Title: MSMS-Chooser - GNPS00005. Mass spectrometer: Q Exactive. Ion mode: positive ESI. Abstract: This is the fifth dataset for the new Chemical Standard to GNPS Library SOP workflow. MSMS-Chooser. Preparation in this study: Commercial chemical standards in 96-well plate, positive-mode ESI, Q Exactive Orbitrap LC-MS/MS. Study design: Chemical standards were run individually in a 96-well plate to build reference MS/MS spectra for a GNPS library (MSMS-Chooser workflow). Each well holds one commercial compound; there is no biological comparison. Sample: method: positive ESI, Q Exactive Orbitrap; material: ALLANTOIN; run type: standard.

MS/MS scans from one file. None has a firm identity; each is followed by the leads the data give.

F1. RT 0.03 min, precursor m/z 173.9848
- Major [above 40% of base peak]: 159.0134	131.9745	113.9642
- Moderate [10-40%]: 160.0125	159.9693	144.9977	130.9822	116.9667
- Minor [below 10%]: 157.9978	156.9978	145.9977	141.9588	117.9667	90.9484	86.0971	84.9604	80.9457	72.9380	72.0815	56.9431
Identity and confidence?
Likely inorganic or metal-containing ion.

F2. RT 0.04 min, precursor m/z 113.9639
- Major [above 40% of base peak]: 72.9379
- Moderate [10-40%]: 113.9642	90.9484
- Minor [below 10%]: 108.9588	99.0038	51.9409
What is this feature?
Likely iron adduct ion: FeC2H4NO+.

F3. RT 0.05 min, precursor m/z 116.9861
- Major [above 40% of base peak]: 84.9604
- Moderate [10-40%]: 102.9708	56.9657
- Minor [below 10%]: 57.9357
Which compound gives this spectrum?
Likely inorganic or metal-containing ion.

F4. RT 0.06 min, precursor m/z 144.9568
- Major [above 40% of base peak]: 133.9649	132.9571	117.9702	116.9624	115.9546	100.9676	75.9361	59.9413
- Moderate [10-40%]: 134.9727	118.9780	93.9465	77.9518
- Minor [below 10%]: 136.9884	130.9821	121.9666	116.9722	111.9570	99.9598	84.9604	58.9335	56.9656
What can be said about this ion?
Likely inorganic or metal-containing ion.

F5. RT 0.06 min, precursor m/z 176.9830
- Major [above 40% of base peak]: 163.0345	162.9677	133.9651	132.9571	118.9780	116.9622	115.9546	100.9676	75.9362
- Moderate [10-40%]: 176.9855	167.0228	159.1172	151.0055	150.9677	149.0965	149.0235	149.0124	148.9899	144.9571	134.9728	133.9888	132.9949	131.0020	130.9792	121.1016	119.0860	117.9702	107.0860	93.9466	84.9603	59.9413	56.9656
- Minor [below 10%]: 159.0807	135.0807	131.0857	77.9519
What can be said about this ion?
Likely inorganic or metal-containing ion.

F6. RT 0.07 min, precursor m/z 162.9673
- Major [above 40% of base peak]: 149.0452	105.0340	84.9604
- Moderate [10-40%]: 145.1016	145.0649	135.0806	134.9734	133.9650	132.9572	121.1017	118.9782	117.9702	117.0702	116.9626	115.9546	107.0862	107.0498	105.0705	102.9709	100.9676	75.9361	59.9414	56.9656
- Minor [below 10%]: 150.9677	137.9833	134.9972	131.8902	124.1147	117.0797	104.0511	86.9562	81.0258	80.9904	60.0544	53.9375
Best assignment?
Likely inorganic or metal-containing ion.

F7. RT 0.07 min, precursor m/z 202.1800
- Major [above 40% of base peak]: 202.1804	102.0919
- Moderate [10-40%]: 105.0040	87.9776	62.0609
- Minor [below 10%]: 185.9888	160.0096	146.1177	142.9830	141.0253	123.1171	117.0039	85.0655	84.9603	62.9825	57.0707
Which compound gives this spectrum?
[M+H]+ of C11H23NO2; a weak lead is 4-Hydroxy-1-(2-hydroxyethyl)-2,2,6,6-tetramethylpiperidine, CC1(C)CC(O)CC(C)(C)N1CCO or something close to it.
Ranked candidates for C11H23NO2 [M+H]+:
- 48% 4-Hydroxy-1-(2-hydroxyethyl)-2,2,6,6-tetramethylpiperidine, CC1(C)CC(O)CC(C)(C)N1CCO
- 52% not listed
Annotated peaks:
- 62.0609 C2H8NO+
- 85.0655 C5H9O+
- 102.0919 C5H12NO+
- 123.1171 C9H15+ (loss of C2H9NO2)
- 146.1177 C7H16NO2+ (loss of C4H8)
- 202.1804 C11H24NO2+ (precursor)

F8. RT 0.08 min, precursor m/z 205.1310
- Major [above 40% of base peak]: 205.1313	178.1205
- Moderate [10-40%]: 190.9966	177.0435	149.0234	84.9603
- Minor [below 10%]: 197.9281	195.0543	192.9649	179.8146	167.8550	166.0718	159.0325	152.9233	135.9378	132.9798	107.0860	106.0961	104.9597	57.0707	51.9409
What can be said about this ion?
Ion formula probably C10H18N2NaO+.

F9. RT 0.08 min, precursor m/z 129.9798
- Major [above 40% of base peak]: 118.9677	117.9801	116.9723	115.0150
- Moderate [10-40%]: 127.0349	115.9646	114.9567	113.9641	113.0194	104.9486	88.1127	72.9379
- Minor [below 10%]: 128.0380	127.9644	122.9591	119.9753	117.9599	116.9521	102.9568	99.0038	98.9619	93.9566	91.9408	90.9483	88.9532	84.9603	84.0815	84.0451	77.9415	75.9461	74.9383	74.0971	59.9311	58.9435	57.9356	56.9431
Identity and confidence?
Likely inorganic or metal-containing ion.

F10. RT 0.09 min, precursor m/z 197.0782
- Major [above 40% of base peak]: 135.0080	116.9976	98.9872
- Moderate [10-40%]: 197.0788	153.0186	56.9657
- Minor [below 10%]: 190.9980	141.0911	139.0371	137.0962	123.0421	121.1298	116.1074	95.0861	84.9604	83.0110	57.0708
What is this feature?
Ion formula probably C8H14NaO4+. This spectrum alone may not be enough to confirm it. Some main peaks are unassigned, so the spectrum may be mixed.

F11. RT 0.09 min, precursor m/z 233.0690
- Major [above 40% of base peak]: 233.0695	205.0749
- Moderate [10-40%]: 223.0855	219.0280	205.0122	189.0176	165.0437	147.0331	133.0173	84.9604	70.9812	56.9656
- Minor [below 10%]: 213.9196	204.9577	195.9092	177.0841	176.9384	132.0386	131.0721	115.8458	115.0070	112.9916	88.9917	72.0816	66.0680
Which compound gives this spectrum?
Likely calcium adduct ion: CaC8H17O5+.

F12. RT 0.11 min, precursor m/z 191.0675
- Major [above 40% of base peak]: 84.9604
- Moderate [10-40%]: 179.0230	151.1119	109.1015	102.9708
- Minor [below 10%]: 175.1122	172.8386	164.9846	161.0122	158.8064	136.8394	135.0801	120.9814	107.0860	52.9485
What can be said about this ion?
By mass alone: 107.0860 C8H11+.

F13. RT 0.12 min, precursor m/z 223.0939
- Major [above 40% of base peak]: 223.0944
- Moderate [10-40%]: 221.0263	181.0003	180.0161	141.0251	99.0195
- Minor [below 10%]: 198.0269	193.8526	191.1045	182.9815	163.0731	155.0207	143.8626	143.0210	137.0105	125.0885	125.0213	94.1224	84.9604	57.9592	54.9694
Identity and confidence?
Ion formula probably C10H16NaO4+. This scan alone may not settle the call.

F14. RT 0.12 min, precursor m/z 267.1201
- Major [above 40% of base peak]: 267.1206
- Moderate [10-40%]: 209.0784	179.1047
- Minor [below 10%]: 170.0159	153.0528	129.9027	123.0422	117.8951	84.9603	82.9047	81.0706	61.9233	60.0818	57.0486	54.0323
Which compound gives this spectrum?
Likely formula C12H20O5 ([M+Na]+, ion C12H20NaO5+). This scan alone may not settle the call.
Annotated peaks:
- 81.0706 C6H9+
- 123.0422 C5H8NaO2+
- 153.0528 C6H10NaO3+
- 179.1047 C9H16NaO2+ (loss of C3H4O3)
- 209.0784 C9H14NaO4+ (loss of C3H6O)
- 267.1206 C12H20NaO5+ (precursor)

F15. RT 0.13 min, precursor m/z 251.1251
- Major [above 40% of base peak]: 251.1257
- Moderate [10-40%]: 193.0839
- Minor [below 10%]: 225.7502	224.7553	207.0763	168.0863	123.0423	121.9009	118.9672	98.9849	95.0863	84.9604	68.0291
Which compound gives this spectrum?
Ion formula probably C12H20NaO4+.
Annotated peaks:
- 95.0863 C7H11+
- 123.0423 C5H8NaO2+
- 193.0839 C9H14NaO3+ (loss of C3H6O)
- 251.1257 C12H20NaO4+ (precursor)

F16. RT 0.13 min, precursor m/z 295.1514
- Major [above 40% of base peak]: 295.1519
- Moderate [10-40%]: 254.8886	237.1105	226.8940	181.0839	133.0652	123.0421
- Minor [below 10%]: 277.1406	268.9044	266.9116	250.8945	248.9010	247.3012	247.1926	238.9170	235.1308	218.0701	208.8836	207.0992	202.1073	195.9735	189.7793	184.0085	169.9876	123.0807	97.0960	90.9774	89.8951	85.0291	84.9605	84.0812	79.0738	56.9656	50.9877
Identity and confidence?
Neutral losses: C2H4O2 to 235.1308. By mass alone: 123.0807 C8H11O+, 85.0291 C4H5O2+, 84.0812 C5H10N+. Often a marker: 84.0812 (lysine or pipecolate immonium); isomers are possible.
